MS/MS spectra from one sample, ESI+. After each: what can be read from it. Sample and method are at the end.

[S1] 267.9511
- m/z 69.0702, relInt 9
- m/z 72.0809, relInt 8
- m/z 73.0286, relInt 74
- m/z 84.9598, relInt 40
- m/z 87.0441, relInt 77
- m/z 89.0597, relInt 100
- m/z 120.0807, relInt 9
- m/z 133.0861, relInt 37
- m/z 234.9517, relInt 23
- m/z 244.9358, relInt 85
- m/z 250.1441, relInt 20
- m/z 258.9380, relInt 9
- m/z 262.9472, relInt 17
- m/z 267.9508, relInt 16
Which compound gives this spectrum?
Reads as inorganic or metal-containing ion. This scan alone may not settle the call. (p = 0.78). Retention time: 1.7 min.

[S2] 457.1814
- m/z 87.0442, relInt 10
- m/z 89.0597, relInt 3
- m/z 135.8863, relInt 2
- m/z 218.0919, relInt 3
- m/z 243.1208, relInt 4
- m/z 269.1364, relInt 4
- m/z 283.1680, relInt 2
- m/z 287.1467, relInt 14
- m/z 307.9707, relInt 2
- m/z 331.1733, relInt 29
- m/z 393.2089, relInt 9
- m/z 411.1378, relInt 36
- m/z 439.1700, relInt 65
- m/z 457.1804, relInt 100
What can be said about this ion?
Neutral losses: H2O to 439.1700. By mass alone: 87.0442 C4H7O2+. No formula scored well. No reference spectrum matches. Retention time: 1.7 min.

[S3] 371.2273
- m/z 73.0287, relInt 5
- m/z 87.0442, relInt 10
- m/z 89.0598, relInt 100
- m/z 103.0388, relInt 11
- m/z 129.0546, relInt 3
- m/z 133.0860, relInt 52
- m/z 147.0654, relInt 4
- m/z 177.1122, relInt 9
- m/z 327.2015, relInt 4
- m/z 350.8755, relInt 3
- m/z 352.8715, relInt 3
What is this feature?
Fragment formulas: 103.0388 C4H7O3+, 89.0598 C4H9O2+, 87.0442 C4H7O2+. [M+H]+ of C16H34O9, probably Octaethylene glycol, OCCOCCOCCOCCOCCOCCOCCOCCO. Likely class: Organooxygen compounds. (p = 0.89). Retention time: 1.7 min.
Structure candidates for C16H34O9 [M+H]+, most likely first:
- Octaethylene glycol, OCCOCCOCCOCCOCCOCCOCCOCCO, p=89%
- other, p=11%

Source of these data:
Sample origin: Homo sapiens
Mass spectrometer: Q Exactive
Study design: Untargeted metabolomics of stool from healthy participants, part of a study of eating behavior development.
Material: stool
Method: C18 RP-UHPLC, Q Exactive, positive mode
Extract: ethanol-water (9:1)
Clinical group: healthy
Study: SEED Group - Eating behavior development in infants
